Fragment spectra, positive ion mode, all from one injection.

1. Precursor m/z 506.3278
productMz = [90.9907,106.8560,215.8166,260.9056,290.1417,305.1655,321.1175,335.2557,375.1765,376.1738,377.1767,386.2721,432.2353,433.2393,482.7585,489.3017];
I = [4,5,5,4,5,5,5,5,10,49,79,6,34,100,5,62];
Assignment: Tentative composition C29H47NO4P+. What was isolated is the M+2 isotope of that ion. Observed at 14.6 min.

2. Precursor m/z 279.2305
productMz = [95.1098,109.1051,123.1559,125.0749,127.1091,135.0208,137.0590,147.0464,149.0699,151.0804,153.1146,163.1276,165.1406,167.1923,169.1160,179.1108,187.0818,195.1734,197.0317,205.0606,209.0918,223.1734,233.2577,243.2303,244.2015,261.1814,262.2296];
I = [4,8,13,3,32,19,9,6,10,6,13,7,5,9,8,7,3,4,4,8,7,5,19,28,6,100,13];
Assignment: Tentative composition C18H31O2+. Some main peaks are unassigned, so the spectrum may be mixed. Observed at 14.0 min.

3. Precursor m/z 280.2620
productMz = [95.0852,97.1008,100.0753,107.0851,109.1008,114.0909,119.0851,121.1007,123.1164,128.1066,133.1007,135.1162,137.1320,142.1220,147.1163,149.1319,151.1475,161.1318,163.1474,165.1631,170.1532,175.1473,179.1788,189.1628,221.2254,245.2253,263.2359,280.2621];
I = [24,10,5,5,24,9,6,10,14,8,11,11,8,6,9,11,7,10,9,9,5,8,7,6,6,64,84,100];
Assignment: Likely formula C18H33NO ([M+H]+, ion C18H34NO+). Class: Fatty Acyls. (p = 0.88). Observed at 14.0 min.
Assigned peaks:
95.0852 C7H11+
97.1008 C7H13+
100.0753 C5H10NO+
107.0851 C8H11+
109.1008 C8H13+
114.0909 C6H12NO+
119.0851 C9H11+
121.1007 C9H13+
123.1164 C9H15+
128.1066 C7H14NO+
133.1007 C10H13+
135.1162 C10H15+
137.1320 C10H17+
142.1220 C8H16NO+
147.1163 C11H15+
149.1319 C11H17+
151.1475 C11H19+
163.1474 C12H19+
165.1631 C12H21+
170.1532 C10H20NO+
179.1788 C13H23+
221.2254 C16H29+
245.2253 C18H29+
263.2359 C18H31O+
280.2621 C18H34NO+ (precursor)

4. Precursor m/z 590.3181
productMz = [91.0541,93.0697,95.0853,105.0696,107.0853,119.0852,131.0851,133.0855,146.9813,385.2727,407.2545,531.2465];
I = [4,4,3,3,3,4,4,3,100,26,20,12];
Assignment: A weak lead: LPC 22:6, C30H50NO7P, [M+Na]+. (p = 0.58). Observed at 14.1 min.
Assigned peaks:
93.0697 C7H9+
119.0852 C9H11+
146.9813 C2H5NaO4P+
385.2727 C25H37O3+
531.2465 C27H41NaO7P+

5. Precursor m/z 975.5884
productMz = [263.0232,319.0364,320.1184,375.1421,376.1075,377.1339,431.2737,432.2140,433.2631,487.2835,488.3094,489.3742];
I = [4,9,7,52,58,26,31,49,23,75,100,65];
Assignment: Tentative composition C58H87O8P2+. What was isolated is the M+2 isotope of that ion. (p = 0.69). Observed at 14.9 min.

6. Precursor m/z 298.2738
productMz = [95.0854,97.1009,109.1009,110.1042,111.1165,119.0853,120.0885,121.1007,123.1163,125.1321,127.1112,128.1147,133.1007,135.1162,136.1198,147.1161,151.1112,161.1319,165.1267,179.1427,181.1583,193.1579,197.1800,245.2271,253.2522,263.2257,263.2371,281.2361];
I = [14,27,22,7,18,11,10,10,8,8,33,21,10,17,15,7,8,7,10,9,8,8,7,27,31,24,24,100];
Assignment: Precursor loses H2O + NH3 to 263.2371, CH3NO to 253.2522. Small ions: 127.1112 C8H15O+, 125.1321 C9H17+, 123.1163 C9H15+, 111.1165 C8H15+, 109.1009 C8H13+, 97.1009 C7H13+, 95.0854 C7H11+. Formula: undetermined. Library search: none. Observed at 14.4 min.

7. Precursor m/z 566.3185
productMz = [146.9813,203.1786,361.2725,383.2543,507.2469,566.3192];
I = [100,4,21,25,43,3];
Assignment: Probably LPC 20:4, C28H50NO7P, as [M+Na]+. (p = 0.89). Observed at 14.7 min.
Assigned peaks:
146.9813 C2H5NaO4P+
203.1786 C15H23+
361.2725 C23H37O3+
507.2469 C25H41NaO7P+
566.3192 C28H50NNaO7P+ (precursor)

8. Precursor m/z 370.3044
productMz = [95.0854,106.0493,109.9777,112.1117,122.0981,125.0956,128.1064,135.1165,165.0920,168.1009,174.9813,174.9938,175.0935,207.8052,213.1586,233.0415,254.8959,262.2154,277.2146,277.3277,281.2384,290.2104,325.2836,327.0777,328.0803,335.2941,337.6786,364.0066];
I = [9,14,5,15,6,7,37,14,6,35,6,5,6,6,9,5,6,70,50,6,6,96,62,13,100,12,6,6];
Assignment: Precursor loses CH3NO to 325.2836. Small ions: 135.1165 C10H15+, 125.0956 C8H13O+, 112.1117 C7H14N+, 106.0493 C3H8NO3+, 95.0854 C7H11+. Formula: undetermined. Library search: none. Observed at 15.2 min.

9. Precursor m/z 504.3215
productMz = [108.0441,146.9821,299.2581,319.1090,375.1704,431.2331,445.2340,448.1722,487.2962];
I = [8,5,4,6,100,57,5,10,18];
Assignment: Tentative composition C29H47NO4P+. (p = 0.59). Observed at 14.3 min.
Possible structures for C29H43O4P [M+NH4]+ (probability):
CC(C)(C)c1cc2c(c(C(C)(C)C)c1)OP(=O)(O)Oc1c(cc(C(C)(C)C)cc1C(C)(C)C)C2, p=47%
none of these, p=53%
Assigned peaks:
319.1090 C17H20O4P+
375.1704 C21H28O4P+
431.2331 C25H36O4P+
487.2962 C29H44O4P+

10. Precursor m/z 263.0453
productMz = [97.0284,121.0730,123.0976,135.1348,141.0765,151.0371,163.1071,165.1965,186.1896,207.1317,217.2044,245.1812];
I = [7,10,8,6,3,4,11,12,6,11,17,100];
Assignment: Small ions: 97.0284 C5H5O2+. Formula: undetermined. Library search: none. Observed at 14.9 min.

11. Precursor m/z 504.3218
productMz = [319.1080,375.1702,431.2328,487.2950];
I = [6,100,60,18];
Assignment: Likely formula C29H43O4P ([M+NH4]+, ion C29H47NO4P+). (p = 0.74). Observed at 15.3 min.
Possible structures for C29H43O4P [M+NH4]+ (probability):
CC(C)(C)c1cc2c(c(C(C)(C)C)c1)OP(=O)(O)Oc1c(cc(C(C)(C)C)cc1C(C)(C)C)C2, p=37%
none of these, p=63%
Assigned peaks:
319.1080 C17H20O4P+
375.1702 C21H28O4P+
431.2328 C25H36O4P+
487.2950 C29H44O4P+

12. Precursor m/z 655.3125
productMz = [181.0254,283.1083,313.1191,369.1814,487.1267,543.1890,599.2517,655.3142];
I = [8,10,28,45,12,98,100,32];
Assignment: Precursor loses C4H8 to 599.2517. Candidate ion formulas, none certain: C33H53O9P2+ 0.26; C40H44N2NaO5+ 0.20. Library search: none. Observed at 14.3 min.

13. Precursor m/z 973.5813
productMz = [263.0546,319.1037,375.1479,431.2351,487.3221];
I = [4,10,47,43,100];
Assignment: Tentative composition C58H87O8P2+. A better scan would help confirm this. (p = 0.82). Observed at 14.8 min.
Possible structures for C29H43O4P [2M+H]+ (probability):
CC(C)(C)c1cc2c(c(C(C)(C)C)c1)OP(=O)(O)Oc1c(cc(C(C)(C)C)cc1C(C)(C)C)C2, p=30%
none of these, p=70%
Assigned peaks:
375.1479 C17H29O5P2+

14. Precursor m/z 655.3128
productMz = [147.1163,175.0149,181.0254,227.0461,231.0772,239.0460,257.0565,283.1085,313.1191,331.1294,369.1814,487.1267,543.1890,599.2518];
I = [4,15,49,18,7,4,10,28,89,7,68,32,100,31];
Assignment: Precursor loses C4H8 to 599.2518. Candidate ion formulas, none certain: C40H44N2NaO5+ 0.14. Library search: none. Observed at 15.3 min.

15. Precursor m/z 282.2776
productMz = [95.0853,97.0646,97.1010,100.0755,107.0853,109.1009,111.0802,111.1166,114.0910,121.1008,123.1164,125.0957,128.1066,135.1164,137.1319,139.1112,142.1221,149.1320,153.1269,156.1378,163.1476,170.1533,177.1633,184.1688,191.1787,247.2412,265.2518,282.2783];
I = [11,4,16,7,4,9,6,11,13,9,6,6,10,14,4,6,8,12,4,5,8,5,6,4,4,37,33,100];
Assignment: A weak lead: FA 18:1 amide, C18H35NO, [M+H]+. (p = 0.53). Observed at 15.0 min.
Assigned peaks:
95.0853 C7H11+
97.0646 C6H9O+
97.1010 C7H13+
100.0755 C5H10NO+
107.0853 C8H11+
109.1009 C8H13+
111.0802 C7H11O+
111.1166 C8H15+
114.0910 C6H12NO+
121.1008 C9H13+
123.1164 C9H15+
125.0957 C8H13O+
128.1066 C7H14NO+
135.1164 C10H15+
137.1319 C10H17+
139.1112 C9H15O+
142.1221 C8H16NO+
149.1320 C11H17+
153.1269 C10H17O+
156.1378 C9H18NO+
170.1533 C10H20NO+
184.1688 C11H22NO+
247.2412 C18H31+
265.2518 C18H33O+
282.2783 C18H36NO+ (precursor)

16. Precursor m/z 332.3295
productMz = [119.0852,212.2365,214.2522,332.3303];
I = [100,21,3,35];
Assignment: Tentatively dodecyl-[(4-ethylphenyl)methyl]-dimethylazanium, CCCCCCCCCCCC[N+](C)(C)Cc1ccc(CC)cc1 or a related isomer (C23H42N, [M]+). Class: Benzene and substituted derivatives. (p = 0.57). Observed at 14.5 min.
Possible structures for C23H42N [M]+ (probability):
dodecyl-[(4-ethylphenyl)methyl]-dimethylazanium, CCCCCCCCCCCC[N+](C)(C)Cc1ccc(CC)cc1, p=57%
none of these, p=43%
Assigned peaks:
119.0852 C9H11+
212.2365 C14H30N+
332.3303 C23H42N+ (precursor)

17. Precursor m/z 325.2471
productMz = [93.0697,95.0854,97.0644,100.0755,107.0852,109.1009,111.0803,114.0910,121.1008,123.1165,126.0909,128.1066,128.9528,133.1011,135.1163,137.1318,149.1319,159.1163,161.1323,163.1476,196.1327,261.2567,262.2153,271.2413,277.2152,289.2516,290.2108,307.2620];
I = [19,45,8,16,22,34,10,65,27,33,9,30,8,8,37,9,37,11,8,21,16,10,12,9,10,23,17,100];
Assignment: Tentative composition C18H33N2O3+. A better scan would help confirm this. (p = 0.68). Observed at 14.1 min.
Assigned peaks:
93.0697 C7H9+
95.0854 C7H11+
97.0644 C6H9O+
100.0755 C5H10NO+
107.0852 C8H11+
109.1009 C8H13+
111.0803 C7H11O+
114.0910 C6H12NO+
121.1008 C9H13+
123.1165 C9H15+
126.0909 C7H12NO+
128.1066 C7H14NO+
133.1011 C10H13+
135.1163 C10H15+
137.1318 C10H17+
149.1319 C11H17+
159.1163 C12H15+
161.1323 C12H17+
163.1476 C12H19+
196.1327 C11H18NO2+
262.2153 C17H28NO+
290.2108 C18H28NO2+

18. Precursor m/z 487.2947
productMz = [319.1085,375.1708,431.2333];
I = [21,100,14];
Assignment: Tentatively CC(C)(C)c1cc2c(c(C(C)(C)C)c1)OP(=O)(O)Oc1c(cc(C(C)(C)C)cc1C(C)(C)C)C2 (C29H43O4P, [M+H]+). Class: Organic phosphoric acids and derivatives. (p = 0.54). Observed at 14.4 min.
Possible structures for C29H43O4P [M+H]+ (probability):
CC(C)(C)c1cc2c(c(C(C)(C)C)c1)OP(=O)(O)Oc1c(cc(C(C)(C)C)cc1C(C)(C)C)C2, p=54%
CC(C)(C)c1ccc2c(C(C)(C)C)c1Cc1c(C(C)(C)C)ccc(c1C(C)(C)C)OP(=O)(O)O2, p=4%
COP1(=O)Oc2c(cc(C(C)(C)C)cc2C(C)(C)C)-c2cc(C(C)(C)C)cc(C(C)(C)C)c2O1, p=4%
CC(C)(C)c1cc2c(c(C(C)(C)C)c1)Cc1c(cc(C(C)(C)C)cc1C(C)(C)C)OP(=O)(O)O2, p=4%
none of these, p=34%
Assigned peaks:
319.1085 C17H20O4P+
375.1708 C21H28O4P+
431.2333 C25H36O4P+

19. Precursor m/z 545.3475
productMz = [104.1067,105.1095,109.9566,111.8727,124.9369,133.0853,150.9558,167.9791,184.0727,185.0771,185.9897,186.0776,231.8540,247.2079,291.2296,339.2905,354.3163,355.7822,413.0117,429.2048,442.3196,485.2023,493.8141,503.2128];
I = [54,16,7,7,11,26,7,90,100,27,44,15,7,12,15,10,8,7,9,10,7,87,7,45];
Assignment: Tentative composition C31H50N2O4P+. This ion alone may not settle the call. Some main peaks are unassigned, so the spectrum may be mixed. Observed at 15.3 min.

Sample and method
Source: Mus musculus
Instrument: LTQ Orbitrap Velos
Preparation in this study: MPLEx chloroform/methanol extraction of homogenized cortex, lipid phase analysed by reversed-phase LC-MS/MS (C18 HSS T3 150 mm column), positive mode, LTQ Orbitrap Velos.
Time: 4 days
Method: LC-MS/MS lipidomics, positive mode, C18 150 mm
Extract: MPLEx chloroform/methanol, lipid phase
Treatment: mock (PBS)
Material: brain cortex
Strain: C57BL/6J
Study: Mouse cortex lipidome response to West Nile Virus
Keywords: omics, lipidomics, WNV
